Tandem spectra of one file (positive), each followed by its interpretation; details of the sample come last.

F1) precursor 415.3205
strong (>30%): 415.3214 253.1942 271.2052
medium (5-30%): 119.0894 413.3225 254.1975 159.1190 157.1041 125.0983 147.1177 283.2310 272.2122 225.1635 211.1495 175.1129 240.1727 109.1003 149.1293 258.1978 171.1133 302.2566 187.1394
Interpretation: The ion is C27H43O3+. Retention time: 7.6 min.

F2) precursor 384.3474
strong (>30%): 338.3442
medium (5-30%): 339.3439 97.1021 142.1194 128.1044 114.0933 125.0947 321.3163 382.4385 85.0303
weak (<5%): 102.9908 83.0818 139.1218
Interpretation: Likely formula C23H45NO3 ([M+H]+, ion C23H46NO3+). Confidence 0.79. Retention time: 7.6 min.
Annotated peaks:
- 97.1021: C7H13+
- 321.3163: C22H41O+ loss of CH5NO2
- 338.3442: C22H44NO+ loss of CH2O2

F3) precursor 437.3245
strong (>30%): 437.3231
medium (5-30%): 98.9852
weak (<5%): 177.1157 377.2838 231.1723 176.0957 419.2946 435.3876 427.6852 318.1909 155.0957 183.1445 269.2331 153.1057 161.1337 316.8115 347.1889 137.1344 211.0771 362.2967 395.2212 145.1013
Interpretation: Ion formula probably C24H46NaO5+. This ion alone may not settle the call. Confidence 0.63. Retention time: 7.7 min.
Annotated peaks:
- 145.1013: C11H13+
- 161.1337: C12H17+
- 231.1723: C14H24NaO+
- 437.3231: C24H46NaO5+ precursor

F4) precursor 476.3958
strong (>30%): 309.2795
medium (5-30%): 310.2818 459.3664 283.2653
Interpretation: Ion formula probably C26H54NO6+. A better scan would help confirm this. Some main peaks are unassigned, so the spectrum may be mixed. Retention time: 7.7 min.

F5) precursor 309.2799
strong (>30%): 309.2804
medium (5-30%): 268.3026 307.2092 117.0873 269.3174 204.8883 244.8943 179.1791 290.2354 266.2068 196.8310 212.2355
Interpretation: Ion formula probably C20H37O2+. Retention time: 7.7 min.

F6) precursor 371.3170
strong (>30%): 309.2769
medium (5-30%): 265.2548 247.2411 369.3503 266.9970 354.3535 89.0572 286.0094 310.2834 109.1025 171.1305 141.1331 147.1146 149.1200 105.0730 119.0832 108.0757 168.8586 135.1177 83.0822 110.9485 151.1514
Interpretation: Ion formula probably C22H43O4+. Retention time: 7.7 min.

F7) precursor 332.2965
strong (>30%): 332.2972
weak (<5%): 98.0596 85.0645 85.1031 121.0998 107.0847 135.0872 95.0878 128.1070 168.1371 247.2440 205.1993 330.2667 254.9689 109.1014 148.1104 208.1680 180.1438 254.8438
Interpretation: Ion formula probably C22H38NO+. A better scan would help confirm this. Retention time: 7.7 min.

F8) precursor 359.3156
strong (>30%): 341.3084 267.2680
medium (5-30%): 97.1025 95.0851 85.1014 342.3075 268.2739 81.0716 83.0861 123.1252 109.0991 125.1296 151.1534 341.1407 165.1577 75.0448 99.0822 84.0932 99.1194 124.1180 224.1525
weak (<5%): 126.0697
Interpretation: The ion is C21H43O4+. A better scan would help confirm this. Retention time: 7.7 min.

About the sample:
Organism or sample type: Homo sapiens
Mass spectrometer: maXis
Preparation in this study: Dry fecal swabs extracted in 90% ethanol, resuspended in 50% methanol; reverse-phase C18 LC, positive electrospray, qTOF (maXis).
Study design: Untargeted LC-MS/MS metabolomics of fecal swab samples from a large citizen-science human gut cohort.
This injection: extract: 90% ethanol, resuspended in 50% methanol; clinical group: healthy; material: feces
Title: AmericanGut3K dataset
